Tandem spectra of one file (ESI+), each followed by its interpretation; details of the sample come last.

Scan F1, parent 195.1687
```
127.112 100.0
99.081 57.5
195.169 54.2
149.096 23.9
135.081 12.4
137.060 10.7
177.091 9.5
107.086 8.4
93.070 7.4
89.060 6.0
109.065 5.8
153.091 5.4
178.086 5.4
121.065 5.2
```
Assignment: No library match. Formula: undetermined. Observed at 259 s.

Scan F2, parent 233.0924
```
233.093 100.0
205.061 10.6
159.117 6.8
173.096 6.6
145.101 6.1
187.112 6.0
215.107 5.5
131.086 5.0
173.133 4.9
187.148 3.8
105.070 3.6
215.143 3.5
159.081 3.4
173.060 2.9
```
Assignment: Best ion formula, uncertain: C12H13N2O3+. (p = 0.66). Observed at 415 s.
Chance of each structure for C12H12N2O3 [M+H]+: nalidixic acid, CCn1cc(C(=O)O)c(=O)c2ccc(C)nc21 24% | something else 76%
Annotated peaks: m/z 105.070 C8H9+ | m/z 131.086 C10H11+ | m/z 145.101 C11H13+ | m/z 159.081 C11H11O+ | m/z 173.060 C11H9O2+ | m/z 205.061 C10H9N2O3+ | m/z 233.093 C12H13N2O3+ (precursor)

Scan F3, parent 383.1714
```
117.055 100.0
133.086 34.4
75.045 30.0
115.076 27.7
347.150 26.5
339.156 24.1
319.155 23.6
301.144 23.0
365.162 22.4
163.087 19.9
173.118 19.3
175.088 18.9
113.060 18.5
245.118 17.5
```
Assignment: Best ion formula, uncertain: C19H27O8+. This ion alone may not settle the call. (p = 0.75). Observed at 303 s.
Annotated peaks: m/z 75.045 C3H7O2+ | m/z 113.060 C6H9O2+ | m/z 115.076 C6H11O2+ | m/z 117.055 C5H9O3+ | m/z 133.086 C6H13O3+ | m/z 173.118 C9H17O3+ | m/z 245.118 C15H17O3+ | m/z 301.144 C18H21O4+ | m/z 319.155 C18H23O5+ | m/z 347.150 C19H23O6+

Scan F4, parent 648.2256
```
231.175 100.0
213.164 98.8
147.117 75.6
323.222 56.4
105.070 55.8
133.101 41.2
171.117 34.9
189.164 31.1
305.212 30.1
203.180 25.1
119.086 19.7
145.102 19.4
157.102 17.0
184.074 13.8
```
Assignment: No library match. Ranked ion formulas (unconfirmed): C26H38N3O16+, score 0.24. Fragments with one fitting formula: 171.117 C13H15+, 157.102 C12H13+, 147.117 C11H15+, 145.102 C11H13+, 133.101 C10H13+, 119.086 C9H11+, 105.070 C8H9+. Observed at 520 s.

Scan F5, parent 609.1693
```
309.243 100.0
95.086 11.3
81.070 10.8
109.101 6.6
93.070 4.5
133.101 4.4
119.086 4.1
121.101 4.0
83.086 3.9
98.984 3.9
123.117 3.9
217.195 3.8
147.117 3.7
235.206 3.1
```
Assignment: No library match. Formula: undetermined. Fragments with one fitting formula: 109.101 C8H13+, 95.086 C7H11+, 81.070 C6H9+. Observed at 540 s.

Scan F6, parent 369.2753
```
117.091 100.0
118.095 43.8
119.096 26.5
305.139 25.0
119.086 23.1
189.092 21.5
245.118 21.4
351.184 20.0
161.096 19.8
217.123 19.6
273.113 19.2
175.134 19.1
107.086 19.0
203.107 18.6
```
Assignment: Best ion formula, uncertain: C20H37N2O4+. (p = 0.57). Observed at 376 s.
Annotated peaks: m/z 107.086 C8H11+ | m/z 117.091 C6H13O2+ | m/z 119.086 C9H11+ | m/z 161.096 C11H13O+ | m/z 175.134 C9H19O3+ | m/z 189.092 C12H13O2+

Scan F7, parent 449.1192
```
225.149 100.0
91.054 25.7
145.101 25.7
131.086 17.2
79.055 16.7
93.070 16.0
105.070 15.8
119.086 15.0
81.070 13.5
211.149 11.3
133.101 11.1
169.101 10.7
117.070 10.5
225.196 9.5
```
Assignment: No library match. Ranked ion formulas (unconfirmed): C16H27NaO11P+, score 0.15. Fragments with one fitting formula: 169.101 C13H13+, 145.101 C11H13+, 133.101 C10H13+, 131.086 C10H11+, 119.086 C9H11+, 117.070 C9H9+, 105.070 C8H9+, 93.070 C7H9+, 91.054 C7H7+, 81.070 C6H9+, 79.055 C6H7+. Observed at 508 s.

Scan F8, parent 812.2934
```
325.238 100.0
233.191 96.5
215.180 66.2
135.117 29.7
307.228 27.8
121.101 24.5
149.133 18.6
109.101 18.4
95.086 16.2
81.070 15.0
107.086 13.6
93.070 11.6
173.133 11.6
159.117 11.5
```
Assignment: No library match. Formula: undetermined. Fragments with one fitting formula: 173.133 C13H17+, 159.117 C12H15+, 149.133 C11H17+, 135.117 C10H15+, 121.101 C9H13+, 109.101 C8H13+, 107.086 C8H11+, 95.086 C7H11+, 93.070 C7H9+, 81.070 C6H9+. Observed at 503 s.

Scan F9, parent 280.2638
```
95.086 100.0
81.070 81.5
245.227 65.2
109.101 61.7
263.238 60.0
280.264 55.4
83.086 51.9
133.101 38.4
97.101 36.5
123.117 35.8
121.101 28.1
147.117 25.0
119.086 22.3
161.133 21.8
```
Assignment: Probably FA 18:2 amide, C18H33NO, as [M+H]+. (p = 0.79). Observed at 679 s.
Annotated peaks: m/z 81.070 C6H9+ | m/z 83.086 C6H11+ | m/z 95.086 C7H11+ | m/z 97.101 C7H13+ | m/z 109.101 C8H13+ | m/z 119.086 C9H11+ | m/z 121.101 C9H13+ | m/z 123.117 C9H15+ | m/z 133.101 C10H13+ | m/z 147.117 C11H15+ | m/z 245.227 C18H29+ | m/z 263.238 C18H31O+ | m/z 280.264 C18H34NO+ (precursor)

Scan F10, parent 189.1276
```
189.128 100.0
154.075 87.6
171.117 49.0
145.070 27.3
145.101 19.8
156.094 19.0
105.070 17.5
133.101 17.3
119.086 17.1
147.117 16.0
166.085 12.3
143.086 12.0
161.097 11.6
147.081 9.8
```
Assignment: Composition C13H17O+; not identified further. (p = 1.00). Observed at 468 s.
Annotated peaks: m/z 105.070 C8H9+ | m/z 119.086 C9H11+ | m/z 133.101 C10H13+ | m/z 143.086 C11H11+ | m/z 145.101 C11H13+ | m/z 147.081 C10H11O+ | m/z 147.117 C11H15+ | m/z 156.094 C12H12+• | m/z 161.097 C11H13O+ | m/z 171.117 C13H15+ | m/z 189.128 C13H17O+ (precursor)

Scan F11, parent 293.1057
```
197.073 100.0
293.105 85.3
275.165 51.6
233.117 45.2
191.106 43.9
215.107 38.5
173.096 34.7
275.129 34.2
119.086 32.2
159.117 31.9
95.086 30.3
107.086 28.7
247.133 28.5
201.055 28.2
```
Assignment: [M+H]+ of C15H17ClN2O2: Climbazole, CC(C)(C)C(=O)C(Oc1ccc(Cl)cc1)n1ccnc1, or an isomer much like it. This scan alone may not settle the call. (p = 0.91). Observed at 447 s.
Chance of each structure for C15H17ClN2O2 [M+H]+: Climbazole, CC(C)(C)C(=O)C(Oc1ccc(Cl)cc1)n1ccnc1 45% | something else 55%
Annotated peaks: m/z 95.086 C7H11+ | m/z 107.086 C8H11+ | m/z 119.086 C9H11+ | m/z 159.117 C12H15+ | m/z 173.096 C12H13O+ | m/z 197.073 C11H14ClO+ | m/z 201.055 C9H12ClNO2+• | m/z 215.107 C14H15O2+ | m/z 293.105 C15H18ClN2O2+ (precursor)

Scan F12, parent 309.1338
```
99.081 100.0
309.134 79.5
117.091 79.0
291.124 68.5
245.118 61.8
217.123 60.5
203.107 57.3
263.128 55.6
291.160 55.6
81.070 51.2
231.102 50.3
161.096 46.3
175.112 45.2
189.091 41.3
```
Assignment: Likely formula C16H20O6 ([M+H]+, ion C16H21O6+). (p = 0.85). Observed at 342 s.
Annotated peaks: m/z 81.070 C6H9+ | m/z 99.081 C6H11O+ | m/z 117.091 C6H13O2+ | m/z 161.096 C11H13O+ | m/z 175.112 C12H15O+ | m/z 189.091 C12H13O2+ | m/z 203.107 C13H15O2+ | m/z 217.123 C14H17O2+ | m/z 231.102 C14H15O3+ | m/z 245.118 C15H17O3+ | m/z 263.128 C15H19O4+ | m/z 309.134 C16H21O6+ (precursor)

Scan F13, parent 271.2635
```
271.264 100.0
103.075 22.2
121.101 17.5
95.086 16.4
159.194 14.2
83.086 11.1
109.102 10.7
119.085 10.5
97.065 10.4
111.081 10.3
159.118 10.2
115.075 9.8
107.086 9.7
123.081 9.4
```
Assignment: Tentatively Methyl hexadecanoate, CCCCCCCCCCCCCCCC(=O)OC or a related isomer (C17H34O2, [M+H]+). (p = 0.50). Observed at 735 s.
Chance of each structure for C17H34O2 [M+H]+: Methyl hexadecanoate, CCCCCCCCCCCCCCCC(=O)OC 50% | something else 50%
Annotated peaks: m/z 83.086 C6H11+ | m/z 95.086 C7H11+ | m/z 97.065 C6H9O+ | m/z 103.075 C5H11O2+ | m/z 107.086 C8H11+ | m/z 109.102 C8H13+ | m/z 111.081 C7H11O+ | m/z 115.075 C6H11O2+ | m/z 121.101 C9H13+ | m/z 271.264 C17H35O2+ (precursor)

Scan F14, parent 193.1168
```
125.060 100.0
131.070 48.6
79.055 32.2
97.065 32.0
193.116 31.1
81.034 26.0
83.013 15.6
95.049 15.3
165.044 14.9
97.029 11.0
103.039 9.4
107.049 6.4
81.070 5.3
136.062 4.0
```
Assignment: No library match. Formula: undetermined. Fragments with one fitting formula: 131.070 C6H11O3+, 103.039 C4H7O3+. Observed at 53 s.

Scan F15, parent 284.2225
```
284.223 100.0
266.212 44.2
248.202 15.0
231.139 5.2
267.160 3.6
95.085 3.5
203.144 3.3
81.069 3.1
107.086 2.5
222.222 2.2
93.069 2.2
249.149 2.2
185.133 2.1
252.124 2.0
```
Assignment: Likely formula C16H29NO3 ([M+H]+, ion C16H30NO3+). (p = 0.81). Observed at 360 s.
Annotated peaks: m/z 81.069 C6H9+ | m/z 107.086 C8H11+ | m/z 185.133 C14H17+ | m/z 203.144 C14H19O+ | m/z 222.222 C15H28N+ | m/z 248.202 C16H26NO+ | m/z 266.212 C16H28NO2+ | m/z 284.223 C16H30NO3+ (precursor)

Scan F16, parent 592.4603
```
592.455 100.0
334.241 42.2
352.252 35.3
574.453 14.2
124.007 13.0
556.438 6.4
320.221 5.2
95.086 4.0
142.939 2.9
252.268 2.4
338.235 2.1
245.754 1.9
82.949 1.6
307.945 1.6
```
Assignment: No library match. Ranked ion formulas (unconfirmed): C32H66NO6S+, score 0.38. Neutral losses: 2 H2O to 556.438. Fragments with one fitting formula: 95.086 C7H11+. Observed at 785 s.

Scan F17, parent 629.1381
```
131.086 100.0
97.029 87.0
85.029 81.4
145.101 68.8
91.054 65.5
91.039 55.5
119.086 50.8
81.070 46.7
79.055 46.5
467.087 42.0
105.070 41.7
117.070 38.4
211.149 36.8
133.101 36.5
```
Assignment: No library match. Ranked ion formulas (unconfirmed): C30H26N2NaO12+, score 0.10. Fragments with one fitting formula: 145.101 C11H13+, 133.101 C10H13+, 131.086 C10H11+, 119.086 C9H11+, 117.070 C9H9+, 105.070 C8H9+, 97.029 C5H5O2+, 91.054 C7H7+, 91.039 C3H7O3+, 85.029 C4H5O2+, 81.070 C6H9+, 79.055 C6H7+. Observed at 580 s.

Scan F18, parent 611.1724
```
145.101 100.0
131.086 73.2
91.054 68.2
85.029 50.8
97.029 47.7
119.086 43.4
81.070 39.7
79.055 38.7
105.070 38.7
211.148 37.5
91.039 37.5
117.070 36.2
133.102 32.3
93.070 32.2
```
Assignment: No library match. Ranked ion formulas (unconfirmed): C26H31N2O15+, score 0.46. Fragments with one fitting formula: 145.101 C11H13+, 133.102 C10H13+, 131.086 C10H11+, 119.086 C9H11+, 117.070 C9H9+, 105.070 C8H9+, 97.029 C5H5O2+, 93.070 C7H9+, 91.054 C7H7+, 91.039 C3H7O3+, 85.029 C4H5O2+, 81.070 C6H9+, 79.055 C6H7+. Observed at 497 s.

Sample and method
Source given for the study: environmental samples
Mass spectrometer: Q Exactive
Material: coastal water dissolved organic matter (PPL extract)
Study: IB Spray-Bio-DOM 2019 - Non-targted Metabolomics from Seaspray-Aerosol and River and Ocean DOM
